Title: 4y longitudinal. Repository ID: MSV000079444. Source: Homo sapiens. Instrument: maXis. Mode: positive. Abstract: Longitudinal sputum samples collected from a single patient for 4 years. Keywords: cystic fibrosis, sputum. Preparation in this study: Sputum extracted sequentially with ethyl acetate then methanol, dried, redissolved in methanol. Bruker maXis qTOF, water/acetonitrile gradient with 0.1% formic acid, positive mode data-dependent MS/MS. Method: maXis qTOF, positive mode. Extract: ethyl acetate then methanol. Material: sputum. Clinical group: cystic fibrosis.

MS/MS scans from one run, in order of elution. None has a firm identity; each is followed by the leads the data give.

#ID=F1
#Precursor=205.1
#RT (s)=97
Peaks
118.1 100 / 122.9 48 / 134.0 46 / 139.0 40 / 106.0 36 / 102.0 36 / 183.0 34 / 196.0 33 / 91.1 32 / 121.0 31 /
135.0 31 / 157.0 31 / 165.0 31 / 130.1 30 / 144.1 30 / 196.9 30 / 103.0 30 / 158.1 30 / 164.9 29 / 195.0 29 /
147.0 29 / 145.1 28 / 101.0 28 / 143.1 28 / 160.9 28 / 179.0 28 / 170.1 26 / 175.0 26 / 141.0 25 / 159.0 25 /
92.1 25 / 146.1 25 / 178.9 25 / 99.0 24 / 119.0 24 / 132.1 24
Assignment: Ion formula probably C11H13N2O2+. A better scan would help confirm this.

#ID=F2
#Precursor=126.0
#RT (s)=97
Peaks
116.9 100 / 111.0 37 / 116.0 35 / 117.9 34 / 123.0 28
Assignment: Likely inorganic or metal-containing ion.

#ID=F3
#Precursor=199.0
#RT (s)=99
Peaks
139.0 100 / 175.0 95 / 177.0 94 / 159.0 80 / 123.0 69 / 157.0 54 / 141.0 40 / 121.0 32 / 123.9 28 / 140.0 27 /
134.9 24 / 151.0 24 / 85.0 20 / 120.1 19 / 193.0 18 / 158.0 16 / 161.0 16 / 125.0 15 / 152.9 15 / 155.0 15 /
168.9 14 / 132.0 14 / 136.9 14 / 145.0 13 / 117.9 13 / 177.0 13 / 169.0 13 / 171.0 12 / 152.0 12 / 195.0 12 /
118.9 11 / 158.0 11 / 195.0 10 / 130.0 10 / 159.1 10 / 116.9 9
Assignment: Likely inorganic or metal-containing ion.

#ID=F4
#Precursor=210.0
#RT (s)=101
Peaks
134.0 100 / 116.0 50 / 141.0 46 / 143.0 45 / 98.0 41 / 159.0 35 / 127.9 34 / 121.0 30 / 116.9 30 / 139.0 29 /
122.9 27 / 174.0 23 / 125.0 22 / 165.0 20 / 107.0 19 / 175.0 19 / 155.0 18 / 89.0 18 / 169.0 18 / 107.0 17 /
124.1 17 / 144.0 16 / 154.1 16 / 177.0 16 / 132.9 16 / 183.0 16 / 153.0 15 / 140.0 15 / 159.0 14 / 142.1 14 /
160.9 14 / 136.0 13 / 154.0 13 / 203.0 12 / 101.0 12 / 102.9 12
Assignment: Likely inorganic or metal-containing ion.

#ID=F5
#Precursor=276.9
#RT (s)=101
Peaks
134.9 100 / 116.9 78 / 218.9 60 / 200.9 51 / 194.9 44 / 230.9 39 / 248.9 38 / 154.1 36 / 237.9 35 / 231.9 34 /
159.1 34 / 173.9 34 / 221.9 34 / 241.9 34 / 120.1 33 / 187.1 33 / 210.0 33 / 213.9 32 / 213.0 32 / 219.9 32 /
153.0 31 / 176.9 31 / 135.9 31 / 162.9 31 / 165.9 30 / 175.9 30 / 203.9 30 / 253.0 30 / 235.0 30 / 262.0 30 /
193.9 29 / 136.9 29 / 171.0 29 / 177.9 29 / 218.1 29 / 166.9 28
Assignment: Likely inorganic or metal-containing ion.

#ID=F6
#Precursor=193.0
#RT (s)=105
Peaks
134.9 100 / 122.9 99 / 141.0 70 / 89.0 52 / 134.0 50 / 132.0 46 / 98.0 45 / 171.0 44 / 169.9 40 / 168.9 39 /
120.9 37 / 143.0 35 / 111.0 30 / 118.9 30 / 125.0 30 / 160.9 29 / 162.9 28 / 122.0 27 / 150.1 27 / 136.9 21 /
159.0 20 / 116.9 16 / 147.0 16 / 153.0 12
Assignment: Likely inorganic or metal-containing ion.

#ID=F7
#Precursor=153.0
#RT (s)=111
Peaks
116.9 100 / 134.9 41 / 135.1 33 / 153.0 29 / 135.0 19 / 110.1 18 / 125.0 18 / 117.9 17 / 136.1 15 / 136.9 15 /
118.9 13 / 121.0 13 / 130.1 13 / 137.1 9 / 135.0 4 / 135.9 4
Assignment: Likely inorganic or metal-containing ion. A better scan would help confirm this.

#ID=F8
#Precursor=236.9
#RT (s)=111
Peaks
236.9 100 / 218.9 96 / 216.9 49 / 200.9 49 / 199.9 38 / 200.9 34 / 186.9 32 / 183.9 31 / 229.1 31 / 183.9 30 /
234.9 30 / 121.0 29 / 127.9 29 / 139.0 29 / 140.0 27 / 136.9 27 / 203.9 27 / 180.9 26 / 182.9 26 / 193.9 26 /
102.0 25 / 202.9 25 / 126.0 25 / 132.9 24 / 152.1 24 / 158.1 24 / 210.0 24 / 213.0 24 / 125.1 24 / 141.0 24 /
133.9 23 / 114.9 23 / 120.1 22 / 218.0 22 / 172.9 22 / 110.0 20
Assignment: Likely inorganic or metal-containing ion.
